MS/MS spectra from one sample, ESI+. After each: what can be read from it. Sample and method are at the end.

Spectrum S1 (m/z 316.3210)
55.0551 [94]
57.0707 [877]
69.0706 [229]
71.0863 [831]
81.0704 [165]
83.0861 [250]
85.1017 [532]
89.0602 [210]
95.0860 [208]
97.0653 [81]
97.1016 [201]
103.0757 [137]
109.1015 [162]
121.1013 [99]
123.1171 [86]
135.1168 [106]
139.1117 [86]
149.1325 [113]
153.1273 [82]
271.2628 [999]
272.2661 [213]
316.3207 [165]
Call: Low-mass fragments fit 109.1015 C8H13+, 103.0757 C5H11O2+, 97.1016 C7H13+, 97.0653 C6H9O+, 95.0860 C7H11+, 89.0602 C4H9O2+, 85.1017 C6H13+, 83.0861 C6H11+, 81.0704 C6H9+, 71.0863 C5H11+, 69.0706 C5H9+, 57.0707 C4H9+. Formula: undetermined. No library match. It comes off at 49.6 min.

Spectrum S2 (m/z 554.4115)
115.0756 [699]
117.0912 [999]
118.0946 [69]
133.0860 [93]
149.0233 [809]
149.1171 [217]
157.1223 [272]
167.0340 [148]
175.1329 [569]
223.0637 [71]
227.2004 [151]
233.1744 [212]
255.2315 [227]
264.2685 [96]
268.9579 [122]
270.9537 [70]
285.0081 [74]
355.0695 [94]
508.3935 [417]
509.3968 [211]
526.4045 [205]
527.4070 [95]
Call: Low-mass fragments fit 117.0912 C6H13O2+, 115.0756 C6H11O2+. Formula: undetermined. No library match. It comes off at 49.6 min.

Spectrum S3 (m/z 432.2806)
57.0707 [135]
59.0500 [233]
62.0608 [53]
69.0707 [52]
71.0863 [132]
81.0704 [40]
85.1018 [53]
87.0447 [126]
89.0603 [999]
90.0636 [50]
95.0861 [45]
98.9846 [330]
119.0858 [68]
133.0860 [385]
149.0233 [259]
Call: Low-mass fragments fit 119.0858 C9H11+, 89.0603 C4H9O2+, 87.0447 C4H7O2+, 85.1018 C6H13+, 71.0863 C5H11+, 69.0707 C5H9+, 62.0608 C2H8NO+, 59.0500 C3H7O+. Formula: undetermined. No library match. It comes off at 49.7 min.

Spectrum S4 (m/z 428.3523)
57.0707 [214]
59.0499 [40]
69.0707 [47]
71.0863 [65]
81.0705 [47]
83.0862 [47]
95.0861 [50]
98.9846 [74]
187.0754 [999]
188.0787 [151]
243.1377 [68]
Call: Low-mass fragments fit 95.0861 C7H11+, 71.0863 C5H11+. Formula: undetermined. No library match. It comes off at 49.6 min.

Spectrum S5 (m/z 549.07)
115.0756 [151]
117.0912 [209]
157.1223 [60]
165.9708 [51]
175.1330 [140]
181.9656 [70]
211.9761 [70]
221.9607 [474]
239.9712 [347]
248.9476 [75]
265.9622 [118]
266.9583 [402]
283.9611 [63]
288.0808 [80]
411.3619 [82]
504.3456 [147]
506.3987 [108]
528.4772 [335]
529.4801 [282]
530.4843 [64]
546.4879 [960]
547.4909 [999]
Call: Low-mass fragments fit 117.0912 C6H13O2+, 115.0756 C6H11O2+. Formula: undetermined. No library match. It comes off at 49.5 min.

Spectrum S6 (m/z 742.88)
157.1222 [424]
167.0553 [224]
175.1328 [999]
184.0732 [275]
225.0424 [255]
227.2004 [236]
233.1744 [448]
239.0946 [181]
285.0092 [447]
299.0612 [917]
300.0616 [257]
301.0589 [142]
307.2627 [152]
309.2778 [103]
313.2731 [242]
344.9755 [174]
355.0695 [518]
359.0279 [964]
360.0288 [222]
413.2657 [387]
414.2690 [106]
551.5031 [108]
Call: Likely siloxane background ion. Confidence 0.95. It comes off at 49.5 min.

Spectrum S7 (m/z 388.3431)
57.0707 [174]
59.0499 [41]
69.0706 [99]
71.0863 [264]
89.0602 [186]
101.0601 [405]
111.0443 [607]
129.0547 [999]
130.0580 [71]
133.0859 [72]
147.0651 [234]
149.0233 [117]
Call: Low-mass fragments fit 111.0443 C6H7O2+, 101.0601 C5H9O2+, 89.0602 C4H9O2+, 71.0863 C5H11+, 69.0706 C5H9+, 57.0707 C4H9+. Formula: undetermined. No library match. It comes off at 49.5 min.

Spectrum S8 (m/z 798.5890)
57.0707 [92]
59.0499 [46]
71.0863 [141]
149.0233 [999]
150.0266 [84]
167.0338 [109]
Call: Low-mass fragments fit 71.0863 C5H11+, 57.0707 C4H9+. Formula: undetermined. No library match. It comes off at 49.7 min.

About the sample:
Source: Theonella swinhoei
Instrument: Q Exactive
Sample: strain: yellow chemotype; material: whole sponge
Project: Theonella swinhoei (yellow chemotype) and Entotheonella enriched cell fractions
